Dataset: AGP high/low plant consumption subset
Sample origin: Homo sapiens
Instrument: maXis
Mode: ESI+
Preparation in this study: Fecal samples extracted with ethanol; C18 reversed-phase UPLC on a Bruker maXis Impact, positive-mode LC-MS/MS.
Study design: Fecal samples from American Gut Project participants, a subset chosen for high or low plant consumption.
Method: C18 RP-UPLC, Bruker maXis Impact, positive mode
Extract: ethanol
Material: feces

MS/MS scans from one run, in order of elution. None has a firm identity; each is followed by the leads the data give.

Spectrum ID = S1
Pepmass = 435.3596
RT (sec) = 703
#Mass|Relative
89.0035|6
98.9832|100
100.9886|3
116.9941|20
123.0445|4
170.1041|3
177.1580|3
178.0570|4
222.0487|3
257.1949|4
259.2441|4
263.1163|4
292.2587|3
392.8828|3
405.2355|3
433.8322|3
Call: [M+H]+ of C24H51O4P; a weak lead is Tris(2-ethylhexyl)phosphate, CCCCC(CC)COP(=O)(OCC(CC)CCCC)OCC(CC)CCCC or something close to it. This scan alone may not settle the call. (p = 0.52).
Candidates for C24H51O4P [M+H]+, with the chance of each: Tris(2-ethylhexyl)phosphate, CCCCC(CC)COP(=O)(OCC(CC)CCCC)OCC(CC)CCCC 0.32; didodecyl hydrogen phosphate, CCCCCCCCCCCCOP(=O)(O)OCCCCCCCCCCCC 0.04; trioctyl phosphate, CCCCCCCCOP(=O)(OCCCCCCCC)OCCCCCCCC 0.03; other 0.61

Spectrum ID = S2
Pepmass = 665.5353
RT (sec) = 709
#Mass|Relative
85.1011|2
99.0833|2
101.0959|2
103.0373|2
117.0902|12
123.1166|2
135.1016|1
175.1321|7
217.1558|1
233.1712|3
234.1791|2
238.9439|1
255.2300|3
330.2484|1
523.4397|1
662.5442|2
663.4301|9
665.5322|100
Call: Small ions: 117.0902 C6H13O2+, 101.0959 C6H13O+, 85.1011 C6H13+. No confident formula. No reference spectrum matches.

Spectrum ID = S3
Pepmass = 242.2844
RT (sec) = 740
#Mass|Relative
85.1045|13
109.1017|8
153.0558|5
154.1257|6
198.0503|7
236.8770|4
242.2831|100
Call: Tentative composition C16H36N+. This scan alone may not settle the call.

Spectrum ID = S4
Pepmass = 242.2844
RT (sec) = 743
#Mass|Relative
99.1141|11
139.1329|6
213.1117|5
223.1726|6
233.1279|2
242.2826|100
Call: Tentative composition C16H36N+.

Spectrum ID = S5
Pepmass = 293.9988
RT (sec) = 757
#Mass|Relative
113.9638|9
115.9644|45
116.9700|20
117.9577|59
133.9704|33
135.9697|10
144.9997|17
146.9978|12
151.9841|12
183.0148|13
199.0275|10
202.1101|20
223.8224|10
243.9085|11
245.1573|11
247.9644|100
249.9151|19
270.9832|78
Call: Reads as inorganic or metal-containing ion. (p = 0.80)

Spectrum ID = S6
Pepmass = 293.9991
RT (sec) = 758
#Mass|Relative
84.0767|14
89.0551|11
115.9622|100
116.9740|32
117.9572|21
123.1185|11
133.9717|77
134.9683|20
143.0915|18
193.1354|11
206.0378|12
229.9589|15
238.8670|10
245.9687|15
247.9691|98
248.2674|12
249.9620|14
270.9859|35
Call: Reads as inorganic or metal-containing ion. (p = 0.80)

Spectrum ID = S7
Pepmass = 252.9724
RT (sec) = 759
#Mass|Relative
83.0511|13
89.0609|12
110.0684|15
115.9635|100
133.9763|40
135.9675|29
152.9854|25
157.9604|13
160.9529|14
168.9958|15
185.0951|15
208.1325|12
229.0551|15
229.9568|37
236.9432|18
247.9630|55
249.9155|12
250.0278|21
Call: Reads as inorganic or metal-containing ion. (p = 0.65)

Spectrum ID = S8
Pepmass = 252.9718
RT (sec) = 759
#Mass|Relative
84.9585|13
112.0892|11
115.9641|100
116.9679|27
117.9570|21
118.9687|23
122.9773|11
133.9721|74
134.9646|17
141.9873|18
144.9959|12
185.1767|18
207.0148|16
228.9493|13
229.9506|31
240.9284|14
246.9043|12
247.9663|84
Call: Reads as inorganic or metal-containing ion. (p = 0.80)

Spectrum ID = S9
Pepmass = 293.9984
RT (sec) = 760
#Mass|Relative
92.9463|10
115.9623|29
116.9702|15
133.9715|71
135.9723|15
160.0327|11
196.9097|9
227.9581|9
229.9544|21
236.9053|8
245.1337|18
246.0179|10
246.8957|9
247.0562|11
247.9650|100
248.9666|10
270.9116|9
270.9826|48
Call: Reads as inorganic or metal-containing ion. (p = 0.65)

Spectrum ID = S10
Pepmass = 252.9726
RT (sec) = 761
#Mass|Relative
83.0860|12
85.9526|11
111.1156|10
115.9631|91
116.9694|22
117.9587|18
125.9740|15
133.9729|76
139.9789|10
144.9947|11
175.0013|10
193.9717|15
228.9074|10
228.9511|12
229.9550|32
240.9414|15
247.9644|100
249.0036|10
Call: Reads as inorganic or metal-containing ion. (p = 0.80)

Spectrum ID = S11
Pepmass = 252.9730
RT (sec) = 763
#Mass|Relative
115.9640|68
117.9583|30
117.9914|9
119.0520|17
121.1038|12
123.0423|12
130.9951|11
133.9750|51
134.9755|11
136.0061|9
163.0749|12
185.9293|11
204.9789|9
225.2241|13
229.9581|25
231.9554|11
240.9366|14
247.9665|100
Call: Reads as inorganic or metal-containing ion. (p = 0.65)

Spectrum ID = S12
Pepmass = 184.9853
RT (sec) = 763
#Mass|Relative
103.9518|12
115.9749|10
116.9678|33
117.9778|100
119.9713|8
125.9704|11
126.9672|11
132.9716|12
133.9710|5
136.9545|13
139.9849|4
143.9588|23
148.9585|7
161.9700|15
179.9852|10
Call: Reads as inorganic or metal-containing ion. (p = 0.80)

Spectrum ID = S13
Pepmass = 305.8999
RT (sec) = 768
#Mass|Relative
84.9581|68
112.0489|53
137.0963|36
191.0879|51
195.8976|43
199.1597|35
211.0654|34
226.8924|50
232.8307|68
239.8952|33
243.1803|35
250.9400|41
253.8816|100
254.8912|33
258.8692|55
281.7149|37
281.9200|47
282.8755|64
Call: Reads as inorganic or metal-containing ion. (p = 0.65)

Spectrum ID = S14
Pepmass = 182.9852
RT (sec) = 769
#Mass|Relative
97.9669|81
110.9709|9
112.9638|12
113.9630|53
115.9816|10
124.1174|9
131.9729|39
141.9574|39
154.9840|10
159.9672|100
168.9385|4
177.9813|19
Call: Reads as inorganic or metal-containing ion. (p = 0.80)

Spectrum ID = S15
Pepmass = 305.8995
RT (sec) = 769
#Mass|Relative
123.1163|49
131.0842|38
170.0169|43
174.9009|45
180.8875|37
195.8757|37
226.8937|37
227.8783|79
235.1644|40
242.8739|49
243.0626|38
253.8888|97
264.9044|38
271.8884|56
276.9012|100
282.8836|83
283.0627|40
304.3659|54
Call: Reads as inorganic or metal-containing ion. (p = 0.65)

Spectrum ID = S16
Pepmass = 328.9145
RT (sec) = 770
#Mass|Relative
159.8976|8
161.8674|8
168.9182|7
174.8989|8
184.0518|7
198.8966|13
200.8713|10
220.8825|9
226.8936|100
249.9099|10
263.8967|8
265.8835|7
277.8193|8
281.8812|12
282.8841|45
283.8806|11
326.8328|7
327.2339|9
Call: Reads as inorganic or metal-containing ion. (p = 0.65)

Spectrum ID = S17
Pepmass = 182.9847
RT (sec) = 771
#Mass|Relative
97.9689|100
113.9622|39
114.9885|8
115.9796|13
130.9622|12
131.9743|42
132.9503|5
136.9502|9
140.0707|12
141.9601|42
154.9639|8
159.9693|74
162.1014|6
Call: Reads as inorganic or metal-containing ion. (p = 0.80)

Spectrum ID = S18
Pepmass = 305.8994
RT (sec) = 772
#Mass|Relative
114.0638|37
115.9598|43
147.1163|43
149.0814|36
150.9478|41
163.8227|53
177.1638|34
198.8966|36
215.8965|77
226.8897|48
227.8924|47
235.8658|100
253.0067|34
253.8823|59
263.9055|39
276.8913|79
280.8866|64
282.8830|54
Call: Reads as inorganic or metal-containing ion. (p = 0.65)

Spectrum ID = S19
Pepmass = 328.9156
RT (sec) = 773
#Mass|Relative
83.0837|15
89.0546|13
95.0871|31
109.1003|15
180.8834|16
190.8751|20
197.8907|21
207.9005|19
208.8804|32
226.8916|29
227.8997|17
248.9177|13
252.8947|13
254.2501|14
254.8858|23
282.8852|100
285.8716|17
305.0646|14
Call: Reads as inorganic or metal-containing ion. (p = 0.65)

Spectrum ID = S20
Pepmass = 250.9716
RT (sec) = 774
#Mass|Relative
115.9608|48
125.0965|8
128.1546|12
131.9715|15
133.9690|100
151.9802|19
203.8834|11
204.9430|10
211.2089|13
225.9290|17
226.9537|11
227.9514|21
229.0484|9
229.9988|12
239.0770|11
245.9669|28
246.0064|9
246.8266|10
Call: Reads as inorganic or metal-containing ion. (p = 0.65)

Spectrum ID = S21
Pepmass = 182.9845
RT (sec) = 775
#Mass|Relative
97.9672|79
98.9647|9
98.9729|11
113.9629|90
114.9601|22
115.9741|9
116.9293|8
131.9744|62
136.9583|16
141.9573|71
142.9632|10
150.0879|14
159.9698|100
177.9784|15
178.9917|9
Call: Reads as inorganic or metal-containing ion. (p = 0.80)

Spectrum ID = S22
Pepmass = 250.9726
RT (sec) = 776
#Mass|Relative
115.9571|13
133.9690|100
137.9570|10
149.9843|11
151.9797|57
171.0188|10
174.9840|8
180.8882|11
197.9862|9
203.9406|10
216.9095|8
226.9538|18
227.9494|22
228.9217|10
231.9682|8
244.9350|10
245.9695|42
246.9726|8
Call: Reads as inorganic or metal-containing ion. This scan alone may not settle the call. (p = 0.78)

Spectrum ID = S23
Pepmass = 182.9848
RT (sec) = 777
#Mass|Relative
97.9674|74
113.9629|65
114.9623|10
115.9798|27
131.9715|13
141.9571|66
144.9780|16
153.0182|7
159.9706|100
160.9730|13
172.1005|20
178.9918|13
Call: Reads as inorganic or metal-containing ion. (p = 0.80)

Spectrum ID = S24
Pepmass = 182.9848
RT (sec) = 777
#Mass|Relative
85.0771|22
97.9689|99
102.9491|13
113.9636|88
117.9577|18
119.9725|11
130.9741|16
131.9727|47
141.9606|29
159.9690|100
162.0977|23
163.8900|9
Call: Reads as inorganic or metal-containing ion. (p = 0.80)

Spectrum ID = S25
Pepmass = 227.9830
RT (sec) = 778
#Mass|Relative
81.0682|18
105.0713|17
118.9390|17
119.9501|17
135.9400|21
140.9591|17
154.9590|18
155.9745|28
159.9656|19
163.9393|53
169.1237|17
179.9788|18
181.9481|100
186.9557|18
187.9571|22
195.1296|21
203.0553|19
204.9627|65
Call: Reads as inorganic or metal-containing ion. (p = 0.65)

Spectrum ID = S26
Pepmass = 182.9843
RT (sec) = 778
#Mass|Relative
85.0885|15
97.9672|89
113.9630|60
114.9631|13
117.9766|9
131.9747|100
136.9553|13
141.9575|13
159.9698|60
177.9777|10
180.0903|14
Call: Reads as inorganic or metal-containing ion. (p = 0.80)
